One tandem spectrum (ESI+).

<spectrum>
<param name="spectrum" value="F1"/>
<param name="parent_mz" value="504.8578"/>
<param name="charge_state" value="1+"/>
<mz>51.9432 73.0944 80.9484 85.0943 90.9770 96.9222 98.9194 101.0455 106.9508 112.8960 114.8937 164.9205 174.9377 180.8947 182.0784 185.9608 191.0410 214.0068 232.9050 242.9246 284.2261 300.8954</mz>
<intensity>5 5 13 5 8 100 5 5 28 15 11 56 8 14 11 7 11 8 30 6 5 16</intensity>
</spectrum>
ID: Reads as inorganic or metal-containing ion. Elutes at 0.6 min.

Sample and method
Source given for the study: environmental samples
Mass spectrometer: Q Exactive HF
Preparation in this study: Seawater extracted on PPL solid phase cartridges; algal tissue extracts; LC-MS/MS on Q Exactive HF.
Run details: setting: kelp forest site 1; material: algal tissue extract
Data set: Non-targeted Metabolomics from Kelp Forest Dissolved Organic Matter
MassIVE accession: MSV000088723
